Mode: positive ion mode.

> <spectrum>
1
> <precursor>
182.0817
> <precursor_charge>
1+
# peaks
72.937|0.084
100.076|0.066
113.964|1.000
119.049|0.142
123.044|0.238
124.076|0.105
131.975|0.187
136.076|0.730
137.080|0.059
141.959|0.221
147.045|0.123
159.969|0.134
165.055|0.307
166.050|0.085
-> The ion is C9H12NO3+. Class: Carboxylic acids and derivatives. Confidence 1.00. Retention time: 0.5 min.
Annotated peaks: 100.076 C5H10NO+ (C4H2O2 lost); 119.049 C8H7O+ (CH5NO2 lost); 123.044 C7H7O2+ (C2H5NO lost); 124.076 C7H10NO+ (C2H2O2 lost); 136.076 C8H10NO+ (CH2O2 lost); 147.045 C9H7O2+ (H2O + NH3 lost); 165.055 C9H9O3+ (NH3 lost); 166.050 C8H8NO3+ (CH4 lost)

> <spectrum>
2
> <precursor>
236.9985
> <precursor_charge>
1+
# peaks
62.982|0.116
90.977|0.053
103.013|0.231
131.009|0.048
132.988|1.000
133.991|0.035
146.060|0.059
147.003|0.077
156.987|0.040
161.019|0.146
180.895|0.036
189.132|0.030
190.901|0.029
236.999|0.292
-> Likely inorganic or metal-containing ion. A better scan would help confirm this. Confidence 0.78. Retention time: 0.5 min.

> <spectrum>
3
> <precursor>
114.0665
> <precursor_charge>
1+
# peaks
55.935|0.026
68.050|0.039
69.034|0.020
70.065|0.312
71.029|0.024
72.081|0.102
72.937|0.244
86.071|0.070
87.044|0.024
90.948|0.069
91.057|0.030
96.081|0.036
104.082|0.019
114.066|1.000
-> The ion is C4H8N3O+. Retention time: 0.6 min.

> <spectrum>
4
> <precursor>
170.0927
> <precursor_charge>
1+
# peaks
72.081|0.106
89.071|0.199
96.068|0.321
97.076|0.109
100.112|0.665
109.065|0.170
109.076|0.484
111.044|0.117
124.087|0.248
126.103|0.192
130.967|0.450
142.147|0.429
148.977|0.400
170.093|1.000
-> Likely formula C7H11N3O2 ([M+H]+, ion C7H12N3O2+). Retention time: 0.7 min.

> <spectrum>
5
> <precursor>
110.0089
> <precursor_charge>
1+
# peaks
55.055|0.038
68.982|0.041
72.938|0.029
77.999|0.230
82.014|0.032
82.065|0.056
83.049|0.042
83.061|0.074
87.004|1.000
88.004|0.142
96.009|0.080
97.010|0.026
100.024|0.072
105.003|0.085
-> Reads as magnesium adduct ion (MgC3H4NO2+). Confidence 0.94. Retention time: 0.7 min.

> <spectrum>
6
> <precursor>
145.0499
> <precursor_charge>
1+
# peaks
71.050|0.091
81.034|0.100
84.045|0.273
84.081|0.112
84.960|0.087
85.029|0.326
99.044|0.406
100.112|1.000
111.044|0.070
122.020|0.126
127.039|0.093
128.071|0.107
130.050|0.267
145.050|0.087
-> Mass differences fit CH2O2 to 99.044, C2H4O2 to 85.029, CH2O2 + H2O to 81.034. By mass alone: 127.039 C6H7O3+, 111.044 C6H7O2+, 99.044 C5H7O2+, 85.029 C4H5O2+, 84.045 C4H6NO+, 81.034 C5H5O+, 71.050 C4H7O+. Possible markers: 84.045 (glutamate or glutamine fragment). Retention time: 0.7 min.

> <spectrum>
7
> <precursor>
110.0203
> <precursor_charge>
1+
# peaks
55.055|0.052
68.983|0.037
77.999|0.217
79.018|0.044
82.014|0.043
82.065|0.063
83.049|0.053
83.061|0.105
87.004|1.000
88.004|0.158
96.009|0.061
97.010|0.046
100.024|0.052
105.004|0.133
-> Reads as magnesium adduct ion (MgC2H4N3O+). Confidence 0.91. Retention time: 0.8 min.

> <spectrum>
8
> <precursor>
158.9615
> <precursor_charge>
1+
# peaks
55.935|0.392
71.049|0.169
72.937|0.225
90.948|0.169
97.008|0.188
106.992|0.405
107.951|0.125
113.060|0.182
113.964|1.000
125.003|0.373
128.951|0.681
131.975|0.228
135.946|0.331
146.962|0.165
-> Likely inorganic or metal-containing ion. Confidence 0.80. Retention time: 0.8 min.

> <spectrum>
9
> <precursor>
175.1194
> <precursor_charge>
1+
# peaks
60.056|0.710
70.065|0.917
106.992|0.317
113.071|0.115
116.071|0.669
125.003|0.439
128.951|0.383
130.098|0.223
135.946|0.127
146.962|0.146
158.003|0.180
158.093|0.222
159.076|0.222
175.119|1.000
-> Likely Arginine, NC(N)=NCCCC(N)C(=O)O (C6H14N4O2, [M+H]+). Class: Carboxylic acids and derivatives. Confidence 0.82. Retention time: 0.8 min.
Chance of each structure for C6H14N4O2 [M+H]+: 0.82 Arginine, NC(N)=NCCCC(N)C(=O)O; 0.18 something else
Annotated peaks: 70.065 C4H8N+; 113.071 C5H9N2O+ (CH6N2O lost); 116.071 C5H10NO2+ (CH5N3 lost); 130.098 C5H12N3O+ (CH3NO lost); 158.093 C6H12N3O2+ (NH3 lost); 175.119 C6H15N4O2+ (precursor)

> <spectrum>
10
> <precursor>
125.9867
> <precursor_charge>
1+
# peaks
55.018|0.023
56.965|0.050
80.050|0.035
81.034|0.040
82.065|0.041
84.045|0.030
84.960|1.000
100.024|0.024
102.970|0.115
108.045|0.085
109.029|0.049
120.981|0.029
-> Reads as calcium adduct ion (CaC3H4NO2+). Confidence 0.65. Retention time: 0.8 min.

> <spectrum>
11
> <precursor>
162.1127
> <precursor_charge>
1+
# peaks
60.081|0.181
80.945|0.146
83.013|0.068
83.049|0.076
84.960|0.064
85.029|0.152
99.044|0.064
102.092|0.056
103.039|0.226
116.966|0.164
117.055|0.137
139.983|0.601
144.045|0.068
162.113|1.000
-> The ion is C7H16NO3+. Retention time: 0.8 min.

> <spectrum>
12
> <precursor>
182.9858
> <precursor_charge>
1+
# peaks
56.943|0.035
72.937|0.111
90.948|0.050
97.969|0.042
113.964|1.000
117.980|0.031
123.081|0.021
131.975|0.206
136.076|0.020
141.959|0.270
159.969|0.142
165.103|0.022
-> Likely inorganic or metal-containing ion. Confidence 0.80. Retention time: 0.8 min.

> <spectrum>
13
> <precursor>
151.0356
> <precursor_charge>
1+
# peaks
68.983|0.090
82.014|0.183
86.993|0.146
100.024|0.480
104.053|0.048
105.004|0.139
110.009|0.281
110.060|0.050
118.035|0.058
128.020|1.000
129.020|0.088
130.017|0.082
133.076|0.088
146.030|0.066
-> Reads as magnesium adduct ion (MgC5H7N2O2+). Confidence 0.79. Retention time: 0.9 min.

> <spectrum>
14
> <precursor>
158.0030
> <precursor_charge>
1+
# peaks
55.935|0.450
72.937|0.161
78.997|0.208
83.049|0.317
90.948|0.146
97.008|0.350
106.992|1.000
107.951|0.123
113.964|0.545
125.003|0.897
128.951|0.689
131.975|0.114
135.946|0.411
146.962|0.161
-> Reads as iron adduct ion (FeC5H10O2+). A better scan would help confirm this. Confidence 0.95. Retention time: 0.9 min.

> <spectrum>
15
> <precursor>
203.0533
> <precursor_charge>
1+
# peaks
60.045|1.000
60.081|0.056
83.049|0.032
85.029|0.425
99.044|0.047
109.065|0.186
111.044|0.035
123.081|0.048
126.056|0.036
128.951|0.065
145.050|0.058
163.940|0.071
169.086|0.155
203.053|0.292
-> By mass alone: 85.029 C4H5O2+, 60.045 C2H6NO+. Possible markers: 85.029 (the acylcarnitine marker). Retention time: 0.9 min.

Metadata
Organism or sample type: Homo sapiens
Instrument: Q Exactive
Study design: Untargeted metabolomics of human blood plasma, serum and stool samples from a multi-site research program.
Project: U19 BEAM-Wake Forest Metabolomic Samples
Keywords: Serum, Plasma, Fecal
Repository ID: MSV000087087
